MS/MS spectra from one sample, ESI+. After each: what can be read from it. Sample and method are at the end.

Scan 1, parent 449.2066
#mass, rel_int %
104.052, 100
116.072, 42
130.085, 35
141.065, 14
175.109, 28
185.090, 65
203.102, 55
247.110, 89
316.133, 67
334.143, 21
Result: Tentatively CSCCC(NC(=O)C(NC(=O)C(N)C(C)O)C(C)O)C(=O)N1CCCC1C(=O)O or a related isomer (C18H32N4O7S, [M+H]+). Likely class: Carboxylic acids and derivatives. Retention 101 s.
Fragment ions: m/z 104.052 C4H10NS+; m/z 116.072 C5H10NO2+; m/z 130.085 C6H12NO2+; m/z 141.065 C6H9N2O2+; m/z 175.109 C7H15N2O3+; m/z 185.090 C8H13N2O3+; m/z 203.102 C8H15N2O4+; m/z 247.110 C10H19N2O3S+; m/z 316.133 C13H22N3O4S+; m/z 334.143 C13H24N3O5S+
Ranked candidates for C18H32N4O7S [M+H]+: CSCCC(NC(=O)C(NC(=O)C(N)C(C)O)C(C)O)C(=O)N1CCCC1C(=O)O 0.52; something else 0.48

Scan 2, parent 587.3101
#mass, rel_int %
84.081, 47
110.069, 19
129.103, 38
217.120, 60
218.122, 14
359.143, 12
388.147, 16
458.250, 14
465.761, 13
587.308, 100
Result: By mass alone: 84.081 C5H10N+. Often a marker: 84.081 (lysine or pipecolate immonium); isomers are possible. Retention 100 s.

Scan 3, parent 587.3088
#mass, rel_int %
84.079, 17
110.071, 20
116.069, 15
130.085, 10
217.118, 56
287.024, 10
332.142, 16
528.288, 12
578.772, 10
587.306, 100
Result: By mass alone: 116.069 C5H10NO2+, 84.079 C5H10N+. Often a marker: 84.079 (lysine or pipecolate immonium); isomers are possible. Retention 102 s.

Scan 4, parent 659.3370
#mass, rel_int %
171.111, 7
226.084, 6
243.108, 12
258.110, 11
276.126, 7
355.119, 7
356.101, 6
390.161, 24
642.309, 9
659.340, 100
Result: Best ion formula, uncertain: C27H47N8O11+. The call may need more than this one scan. Retention 105 s.
Fragment ions: m/z 642.309 C27H44N7O11+; m/z 659.340 C27H47N8O11+ precursor

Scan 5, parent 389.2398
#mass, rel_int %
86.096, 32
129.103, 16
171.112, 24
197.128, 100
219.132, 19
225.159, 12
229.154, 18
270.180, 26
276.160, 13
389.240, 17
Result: Best ion formula, uncertain: C17H33N4O6+. Retention 100 s.
Fragment ions: m/z 86.096 C5H12N+; m/z 129.103 C6H13N2O+; m/z 171.112 C8H15N2O2+; m/z 197.128 C10H17N2O2+; m/z 219.132 C9H19N2O4+; m/z 225.159 C12H21N2O2+; m/z 229.154 C11H21N2O3+; m/z 270.180 C13H24N3O3+; m/z 276.160 C16H22NO3+; m/z 389.240 C17H33N4O6+ precursor
Ranked candidates for C17H32N4O6 [M+H]+: CC(C)CC(N)C(=O)NCC(=O)NC(C(=O)NC(C(=O)O)C(C)O)C(C)C (in silico) 0.06; CC(N)C(=O)NC(C(=O)NC(C(=O)NC(C(=O)O)C(C)O)C(C)C)C(C)C 0.04; CCC(C)C(N)C(=O)NCC(=O)NC(C(=O)NC(C(=O)O)C(C)O)C(C)C (in silico) 0.03; something else 0.87

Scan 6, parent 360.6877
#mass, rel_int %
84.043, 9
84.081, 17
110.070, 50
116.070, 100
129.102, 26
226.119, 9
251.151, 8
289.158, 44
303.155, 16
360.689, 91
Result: By mass alone: 116.070 C5H10NO2+, 84.081 C5H10N+. Often a marker: 84.081 (lysine or pipecolate immonium); isomers are possible. Retention 91 s.

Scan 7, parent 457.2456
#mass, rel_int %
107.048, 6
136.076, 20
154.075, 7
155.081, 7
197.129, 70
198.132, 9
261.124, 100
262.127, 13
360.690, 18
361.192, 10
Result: Tentatively Mabetailiamide, CC(C)C1NC(=O)C2CCCN2C(=O)C(Cc2ccc(O)cc2)NC(=O)C2CCCN2C1=O or a related isomer (C24H32N4O5, [M+H]+). Likely class: Carboxylic acids and derivatives. Retention 95 s.
Fragment ions: m/z 107.048 C7H7O+; m/z 136.076 C8H10NO+; m/z 155.081 C7H11N2O2+; m/z 197.129 C10H17N2O2+; m/z 361.192 C23H25N2O2+
Ranked candidates for C24H32N4O5 [M+H]+: Mabetailiamide, CC(C)C1NC(=O)C2CCCN2C(=O)C(Cc2ccc(O)cc2)NC(=O)C2CCCN2C1=O 0.55; something else 0.45

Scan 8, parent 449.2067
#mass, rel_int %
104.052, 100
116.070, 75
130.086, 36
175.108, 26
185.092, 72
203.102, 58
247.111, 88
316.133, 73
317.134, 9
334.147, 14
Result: Likely CSCCC(NC(=O)C(NC(=O)C(N)C(C)O)C(C)O)C(=O)N1CCCC1C(=O)O or a close isomer (C18H32N4O7S, [M+H]+). Likely class: Carboxylic acids and derivatives. Retention 103 s.
Fragment ions: m/z 104.052 C4H10NS+; m/z 116.070 C5H10NO2+; m/z 130.086 C6H12NO2+; m/z 175.108 C7H15N2O3+; m/z 185.092 C8H13N2O3+; m/z 203.102 C8H15N2O4+; m/z 247.111 C10H19N2O3S+; m/z 316.133 C13H22N3O4S+
Ranked candidates for C18H32N4O7S [M+H]+: CSCCC(NC(=O)C(NC(=O)C(N)C(C)O)C(C)O)C(=O)N1CCCC1C(=O)O 0.78; something else 0.22

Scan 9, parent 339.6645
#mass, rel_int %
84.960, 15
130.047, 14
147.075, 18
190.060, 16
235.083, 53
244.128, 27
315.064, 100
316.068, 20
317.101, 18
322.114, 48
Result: Unassigned. Retention 100 s.

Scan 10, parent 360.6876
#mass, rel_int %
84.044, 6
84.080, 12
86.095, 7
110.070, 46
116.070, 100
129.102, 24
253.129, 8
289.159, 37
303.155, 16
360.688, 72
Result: By mass alone: 116.070 C5H10NO2+, 86.095 C5H12N+, 84.080 C5H10N+. Retention 92 s.

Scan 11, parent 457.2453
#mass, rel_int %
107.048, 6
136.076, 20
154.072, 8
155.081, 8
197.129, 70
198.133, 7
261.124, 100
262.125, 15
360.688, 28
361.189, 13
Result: Tentatively Mabetailiamide, CC(C)C1NC(=O)C2CCCN2C(=O)C(Cc2ccc(O)cc2)NC(=O)C2CCCN2C1=O or a related isomer (C24H32N4O5, [M+H]+). Likely class: Carboxylic acids and derivatives. Retention 94 s.
Fragment ions: m/z 107.048 C7H7O+; m/z 136.076 C8H10NO+; m/z 155.081 C7H11N2O2+; m/z 197.129 C10H17N2O2+
Ranked candidates for C24H32N4O5 [M+H]+: Mabetailiamide, CC(C)C1NC(=O)C2CCCN2C(=O)C(Cc2ccc(O)cc2)NC(=O)C2CCCN2C1=O 0.55; something else 0.45

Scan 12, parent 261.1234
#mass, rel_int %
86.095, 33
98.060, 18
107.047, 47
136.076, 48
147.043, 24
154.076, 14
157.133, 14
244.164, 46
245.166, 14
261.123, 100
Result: Tentatively cyclo(tyrosyl-prolyl), O=C1NC(Cc2ccc(O)cc2)C(=O)N2CCCC12 or a related isomer (C14H16N2O3, [M+H]+). Retention 103 s.

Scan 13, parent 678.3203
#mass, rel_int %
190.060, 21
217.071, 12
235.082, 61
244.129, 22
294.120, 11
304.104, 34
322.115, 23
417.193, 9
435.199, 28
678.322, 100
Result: Best ion formula, uncertain: C29H44N9O10+. Retention 92 s.
Fragment ions: m/z 190.060 C9H8N3O2+; m/z 678.322 C29H44N9O10+ precursor

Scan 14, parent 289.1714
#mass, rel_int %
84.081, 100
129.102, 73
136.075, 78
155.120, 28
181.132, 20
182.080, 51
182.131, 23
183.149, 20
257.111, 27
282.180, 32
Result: By mass alone: 84.081 C5H10N+. Often a marker: 84.081 (lysine or pipecolate immonium); isomers are possible. Retention 96 s.

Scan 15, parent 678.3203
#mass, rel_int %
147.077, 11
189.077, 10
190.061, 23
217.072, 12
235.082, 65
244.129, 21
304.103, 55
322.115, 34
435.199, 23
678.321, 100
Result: Best ion formula, uncertain: C29H44N9O10+. Retention 91 s.
Fragment ions: m/z 147.077 C5H11N2O3+; m/z 190.061 C9H8N3O2+; m/z 217.072 C10H9N4O2+; m/z 678.321 C29H44N9O10+ precursor

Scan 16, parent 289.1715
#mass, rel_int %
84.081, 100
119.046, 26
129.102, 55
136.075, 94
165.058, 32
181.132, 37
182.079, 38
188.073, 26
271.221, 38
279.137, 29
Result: By mass alone: 84.081 C5H10N+. Often a marker: 84.081 (lysine or pipecolate immonium); isomers are possible. Retention 97 s.

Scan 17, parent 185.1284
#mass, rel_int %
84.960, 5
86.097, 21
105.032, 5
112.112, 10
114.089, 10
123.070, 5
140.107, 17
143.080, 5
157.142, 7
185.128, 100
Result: Ion C9H17N2O2+, likely [M+H]+ of C9H16N2O2; structure open. Retention 104 s.

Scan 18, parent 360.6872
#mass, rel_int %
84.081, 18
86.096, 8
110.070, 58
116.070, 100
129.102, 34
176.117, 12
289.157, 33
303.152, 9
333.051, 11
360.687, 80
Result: By mass alone: 116.070 C5H10NO2+, 86.096 C5H12N+, 84.081 C5H10N+. Often a marker: 84.081 (lysine or pipecolate immonium); isomers are possible. Retention 93 s.

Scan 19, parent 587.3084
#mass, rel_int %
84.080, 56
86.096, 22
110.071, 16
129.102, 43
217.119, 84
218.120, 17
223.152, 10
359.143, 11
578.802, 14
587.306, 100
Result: By mass alone: 86.096 C5H12N+, 84.080 C5H10N+. Often a marker: 86.096 (leucine or isoleucine immonium), 84.080 (lysine or pipecolate immonium); isomers are possible. Retention 99 s.

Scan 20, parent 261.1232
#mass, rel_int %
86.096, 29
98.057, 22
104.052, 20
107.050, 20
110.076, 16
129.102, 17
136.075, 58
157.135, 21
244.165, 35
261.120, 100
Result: Tentatively cyclo(tyrosyl-prolyl), O=C1NC(Cc2ccc(O)cc2)C(=O)N2CCCC12 or a related isomer (C14H16N2O3, [M+H]+). Retention 104 s.

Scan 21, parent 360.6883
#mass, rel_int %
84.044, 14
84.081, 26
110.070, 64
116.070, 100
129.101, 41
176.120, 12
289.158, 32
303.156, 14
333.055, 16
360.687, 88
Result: By mass alone: 116.070 C5H10NO2+, 84.081 C5H10N+. Often a marker: 84.081 (lysine or pipecolate immonium); isomers are possible. Retention 94 s.

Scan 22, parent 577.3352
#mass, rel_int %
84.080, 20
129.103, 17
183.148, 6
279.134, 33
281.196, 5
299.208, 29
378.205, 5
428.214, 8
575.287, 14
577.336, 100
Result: Ion C28H45N6O7+, likely [M+H]+ of C28H44N6O7; structure open. Retention 96 s.
Fragment ions: m/z 84.080 C5H10N+; m/z 129.103 C6H13N2O+; m/z 183.148 C10H19N2O+; m/z 378.205 C19H28N3O5+; m/z 577.336 C28H45N6O7+ precursor

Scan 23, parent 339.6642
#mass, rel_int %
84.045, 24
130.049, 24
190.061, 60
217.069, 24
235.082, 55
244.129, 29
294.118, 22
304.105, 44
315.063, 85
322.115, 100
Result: By mass alone: 84.045 C4H6NO+. Often a marker: 84.045 (glutamate or glutamine fragment); isomers are possible. Retention 93 s.

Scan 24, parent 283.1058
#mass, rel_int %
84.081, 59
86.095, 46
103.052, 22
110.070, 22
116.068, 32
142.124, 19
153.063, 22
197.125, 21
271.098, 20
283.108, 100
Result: Composition C14H16N2NaO3+; not identified further. Another ion of the same compound would help confirm this. Retention 94 s.

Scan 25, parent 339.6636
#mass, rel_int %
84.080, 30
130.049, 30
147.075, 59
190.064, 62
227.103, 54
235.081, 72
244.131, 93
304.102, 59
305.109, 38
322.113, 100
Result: By mass alone: 84.080 C5H10N+. Often a marker: 84.080 (lysine or pipecolate immonium); isomers are possible. Retention 90 s.

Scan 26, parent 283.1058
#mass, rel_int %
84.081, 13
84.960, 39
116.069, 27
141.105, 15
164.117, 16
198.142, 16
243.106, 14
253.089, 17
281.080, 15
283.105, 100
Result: Composition C14H16N2NaO3+; not identified further. Another ion of the same compound would help confirm this. Some main peaks are unassigned, so the spectrum may be mixed. Retention 96 s.

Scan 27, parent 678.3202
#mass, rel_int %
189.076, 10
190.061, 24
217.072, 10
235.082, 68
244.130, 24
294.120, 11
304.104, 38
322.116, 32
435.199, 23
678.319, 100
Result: Best ion formula, uncertain: C29H44N9O10+. Retention 90 s.
Fragment ions: m/z 190.061 C9H8N3O2+; m/z 678.319 C29H44N9O10+ precursor

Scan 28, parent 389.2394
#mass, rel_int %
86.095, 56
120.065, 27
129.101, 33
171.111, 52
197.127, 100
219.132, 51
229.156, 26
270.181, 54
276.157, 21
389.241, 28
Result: Best ion formula, uncertain: C17H33N4O6+. Retention 101 s.
Fragment ions: m/z 86.095 C5H12N+; m/z 120.065 C4H10NO3+; m/z 129.101 C6H13N2O+; m/z 171.111 C8H15N2O2+; m/z 197.127 C10H17N2O2+; m/z 219.132 C9H19N2O4+; m/z 229.156 C11H21N2O3+; m/z 270.181 C13H24N3O3+; m/z 389.241 C17H33N4O6+ precursor
Ranked candidates for C17H32N4O6 [M+H]+: CC(C)CC(N)C(=O)NCC(=O)NC(C(=O)NC(C(=O)O)C(C)O)C(C)C (in silico) 0.06; CC(N)C(=O)NC(C(=O)NC(C(=O)NC(C(=O)O)C(C)O)C(C)C)C(C)C 0.04; CCC(C)C(N)C(=O)NCC(=O)NC(C(=O)NC(C(=O)O)C(C)O)C(C)C (in silico) 0.03; something else 0.87

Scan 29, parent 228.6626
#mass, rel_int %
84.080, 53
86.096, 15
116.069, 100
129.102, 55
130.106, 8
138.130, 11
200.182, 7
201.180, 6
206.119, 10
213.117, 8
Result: Unassigned. Retention 105 s.

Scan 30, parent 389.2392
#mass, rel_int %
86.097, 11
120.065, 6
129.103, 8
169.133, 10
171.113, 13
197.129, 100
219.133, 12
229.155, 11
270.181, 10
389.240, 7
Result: Best ion formula, uncertain: C17H33N4O6+. Retention 99 s.
Fragment ions: m/z 86.097 C5H12N+; m/z 120.065 C4H10NO3+; m/z 129.103 C6H13N2O+; m/z 169.133 C9H17N2O+; m/z 171.113 C8H15N2O2+; m/z 197.129 C10H17N2O2+; m/z 219.133 C9H19N2O4+; m/z 229.155 C11H21N2O3+; m/z 270.181 C13H24N3O3+; m/z 389.240 C17H33N4O6+ precursor
Ranked candidates for C17H32N4O6 [M+H]+: CC(C)CC(N)C(=O)NCC(=O)NC(C(=O)NC(C(=O)O)C(C)O)C(C)C (in silico) 0.06; CC(N)C(=O)NC(C(=O)NC(C(=O)NC(C(=O)O)C(C)O)C(C)C)C(C)C 0.04; CCC(C)C(N)C(=O)NCC(=O)NC(C(=O)NC(C(=O)O)C(C)O)C(C)C (in silico) 0.03; something else 0.87

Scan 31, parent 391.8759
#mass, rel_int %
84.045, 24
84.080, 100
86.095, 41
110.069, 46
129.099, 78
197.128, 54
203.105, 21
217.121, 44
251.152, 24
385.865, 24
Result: By mass alone: 86.095 C5H12N+, 84.080 C5H10N+, 84.045 C4H6NO+. Often a marker: 86.095 (leucine or isoleucine immonium), 84.080 (lysine or pipecolate immonium), 84.045 (glutamate or glutamine fragment); isomers are possible. Retention 103 s.

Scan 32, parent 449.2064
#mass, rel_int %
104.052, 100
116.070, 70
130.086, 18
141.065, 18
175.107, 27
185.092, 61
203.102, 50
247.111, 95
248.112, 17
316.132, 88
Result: Likely CSCCC(NC(=O)C(NC(=O)C(N)C(C)O)C(C)O)C(=O)N1CCCC1C(=O)O or a close isomer (C18H32N4O7S, [M+H]+). Likely class: Carboxylic acids and derivatives. Retention 102 s.
Fragment ions: m/z 104.052 C4H10NS+; m/z 116.070 C5H10NO2+; m/z 130.086 C6H12NO2+; m/z 141.065 C6H9N2O2+; m/z 175.107 C7H15N2O3+; m/z 185.092 C8H13N2O3+; m/z 203.102 C8H15N2O4+; m/z 247.111 C10H19N2O3S+; m/z 316.132 C13H22N3O4S+
Ranked candidates for C18H32N4O7S [M+H]+: CSCCC(NC(=O)C(NC(=O)C(N)C(C)O)C(C)O)C(=O)N1CCCC1C(=O)O 0.78; something else 0.22

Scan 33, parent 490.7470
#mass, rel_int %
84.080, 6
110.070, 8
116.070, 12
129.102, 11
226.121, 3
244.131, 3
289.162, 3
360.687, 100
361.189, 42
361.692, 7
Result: By mass alone: 116.070 C5H10NO2+, 84.080 C5H10N+. Retention 96 s.

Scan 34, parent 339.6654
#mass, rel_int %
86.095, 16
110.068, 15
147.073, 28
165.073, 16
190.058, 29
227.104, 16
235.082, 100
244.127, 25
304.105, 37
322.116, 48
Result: By mass alone: 86.095 C5H12N+. Often a marker: 86.095 (leucine or isoleucine immonium); isomers are possible. Retention 90 s.

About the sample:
Source given for the study: Escherichia coli
Instrument: maXis 4G
Extract: solid-phase extraction, methanol eluate
Material: culture supernatant
Medium: tryptic soy broth
Study: AMG Bloom Attack
